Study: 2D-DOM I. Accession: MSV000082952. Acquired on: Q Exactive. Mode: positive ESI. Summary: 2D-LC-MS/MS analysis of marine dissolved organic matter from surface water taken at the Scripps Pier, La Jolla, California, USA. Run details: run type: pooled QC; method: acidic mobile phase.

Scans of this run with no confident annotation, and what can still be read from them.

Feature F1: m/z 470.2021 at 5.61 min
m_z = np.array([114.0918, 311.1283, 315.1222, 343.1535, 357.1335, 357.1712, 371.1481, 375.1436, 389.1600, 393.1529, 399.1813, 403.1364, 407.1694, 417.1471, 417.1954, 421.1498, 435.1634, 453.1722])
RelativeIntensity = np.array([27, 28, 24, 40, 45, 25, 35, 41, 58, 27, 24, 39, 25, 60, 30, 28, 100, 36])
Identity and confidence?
Composition C22H32NO10+; not identified further.

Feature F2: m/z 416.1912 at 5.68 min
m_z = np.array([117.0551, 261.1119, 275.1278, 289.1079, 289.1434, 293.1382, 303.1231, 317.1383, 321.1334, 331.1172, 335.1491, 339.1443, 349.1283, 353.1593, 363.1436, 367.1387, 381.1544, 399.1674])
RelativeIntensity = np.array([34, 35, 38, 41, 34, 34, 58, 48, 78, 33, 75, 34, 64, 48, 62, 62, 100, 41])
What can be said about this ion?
Likely formula C19H26O9 ([M+NH4]+, ion C19H30NO9+).
Peaks:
- 117.0551 C5H9O3+
- 275.1278 C16H19O4+
- 289.1079 C16H17O5+
- 289.1434 C17H21O4+
- 303.1231 C17H19O5+
- 321.1334 C17H21O6+ (C2H9NO3 lost)
- 335.1491 C18H23O6+ (CH7NO3 lost)
- 339.1443 C17H23O7+ (C2H7NO2 lost)
- 349.1283 C18H21O7+ (CH9NO2 lost)
- 399.1674 C19H27O9+ (NH3 lost)

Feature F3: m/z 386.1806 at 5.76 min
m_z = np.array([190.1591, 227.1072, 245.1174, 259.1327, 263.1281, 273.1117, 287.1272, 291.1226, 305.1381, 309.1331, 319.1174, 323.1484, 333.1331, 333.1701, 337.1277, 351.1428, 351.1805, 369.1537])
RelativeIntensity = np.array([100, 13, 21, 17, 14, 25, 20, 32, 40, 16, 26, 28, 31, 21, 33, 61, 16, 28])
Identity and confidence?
Composition C18H28NO8+; not identified further.

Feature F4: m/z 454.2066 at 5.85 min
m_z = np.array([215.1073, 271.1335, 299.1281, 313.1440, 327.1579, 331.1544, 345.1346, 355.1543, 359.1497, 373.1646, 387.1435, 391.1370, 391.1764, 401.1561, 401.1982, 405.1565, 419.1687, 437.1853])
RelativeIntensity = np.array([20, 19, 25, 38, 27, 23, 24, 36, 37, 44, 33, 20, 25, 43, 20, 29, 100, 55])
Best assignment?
Likely formula C22H28O9 ([M+NH4]+, ion C22H32NO9+).
Peaks:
- 215.1073 C14H15O2+
- 271.1335 C17H19O3+
- 313.1440 C19H21O4+
- 331.1544 C19H23O5+
- 345.1346 C19H21O6+
- 355.1543 C21H23O5+ (CH9NO4 lost)
- 359.1497 C20H23O6+ (C2H9NO3 lost)
- 373.1646 C21H25O6+ (CH7NO3 lost)
- 391.1764 C21H27O7+ (CH5NO2 lost)
- 405.1565 C21H25O8+ (CH7NO lost)

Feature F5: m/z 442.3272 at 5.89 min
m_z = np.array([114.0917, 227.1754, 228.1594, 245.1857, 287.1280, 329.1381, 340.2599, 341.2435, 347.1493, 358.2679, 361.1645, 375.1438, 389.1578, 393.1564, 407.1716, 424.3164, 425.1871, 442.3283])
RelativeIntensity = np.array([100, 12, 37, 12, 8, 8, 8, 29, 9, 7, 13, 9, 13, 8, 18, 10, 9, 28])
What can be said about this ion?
Likely formula C23H43N3O5 ([M+H]+, ion C23H44N3O5+). This scan alone may not settle the call.
Peaks:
- 114.0917 C6H12NO+
- 227.1754 C12H23N2O2+
- 228.1594 C12H22NO3+
- 340.2599 C18H34N3O3+
- 341.2435 C18H33N2O4+
- 442.3283 C23H44N3O5+ (precursor)

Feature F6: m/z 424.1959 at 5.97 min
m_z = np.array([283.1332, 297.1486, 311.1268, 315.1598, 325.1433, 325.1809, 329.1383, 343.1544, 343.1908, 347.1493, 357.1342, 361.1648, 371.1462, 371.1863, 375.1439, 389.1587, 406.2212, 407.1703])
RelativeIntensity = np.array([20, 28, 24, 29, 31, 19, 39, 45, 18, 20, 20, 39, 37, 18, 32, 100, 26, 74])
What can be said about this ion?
Likely formula C21H26O8 ([M+NH4]+, ion C21H30NO8+).
Peaks:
- 283.1332 C18H19O3+
- 297.1486 C19H21O3+
- 315.1598 C19H23O4+
- 343.1544 C20H23O5+ (CH7NO3 lost)
- 347.1493 C19H23O6+ (C2H7NO2 lost)
- 357.1342 C20H21O6+ (CH9NO2 lost)
- 361.1648 C20H25O6+ (CH5NO2 lost)
- 375.1439 C20H23O7+ (CH7NO lost)
- 407.1703 C21H27O8+ (NH3 lost)

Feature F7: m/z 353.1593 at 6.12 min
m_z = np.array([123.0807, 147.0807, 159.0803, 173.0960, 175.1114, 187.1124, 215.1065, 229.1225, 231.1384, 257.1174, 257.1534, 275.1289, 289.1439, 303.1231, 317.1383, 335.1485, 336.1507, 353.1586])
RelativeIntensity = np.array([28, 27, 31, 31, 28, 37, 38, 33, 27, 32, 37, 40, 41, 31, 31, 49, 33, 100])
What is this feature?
Likely formula C18H24O7 ([M+H]+, ion C18H25O7+).
Peaks:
- 123.0807 C8H11O+
- 147.0807 C10H11O+
- 159.0803 C11H11O+
- 173.0960 C12H13O+
- 175.1114 C12H15O+
- 187.1124 C13H15O+
- 215.1065 C14H15O2+
- 229.1225 C15H17O2+
- 231.1384 C15H19O2+
- 257.1174 C16H17O3+ (C2H8O4 lost)
- 275.1289 C16H19O4+ (C2H6O3 lost)
- 289.1439 C17H21O4+ (CH2O2 + H2O lost)
- 303.1231 C17H19O5+ (CH6O2 lost)
- 353.1586 C18H25O7+ (precursor)

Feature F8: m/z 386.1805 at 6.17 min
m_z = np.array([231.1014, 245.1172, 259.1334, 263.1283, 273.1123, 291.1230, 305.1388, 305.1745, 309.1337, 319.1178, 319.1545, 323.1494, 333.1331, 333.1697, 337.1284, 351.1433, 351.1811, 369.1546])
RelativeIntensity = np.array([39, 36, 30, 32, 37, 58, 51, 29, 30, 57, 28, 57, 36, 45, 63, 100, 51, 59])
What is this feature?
Likely formula C18H24O8 ([M+NH4]+, ion C18H28NO8+).
Peaks:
- 245.1172 C15H17O3+
- 259.1334 C16H19O3+
- 263.1283 C15H19O4+
- 273.1123 C16H17O4+
- 291.1230 C16H19O5+ (C2H9NO3 lost)
- 305.1388 C17H21O5+ (CH7NO3 lost)
- 309.1337 C16H21O6+ (C2H7NO2 lost)
- 319.1178 C17H19O6+ (CH9NO2 lost)
- 323.1494 C17H23O6+ (CH5NO2 lost)
- 337.1284 C17H21O7+ (CH7NO lost)
- 369.1546 C18H25O8+ (NH3 lost)
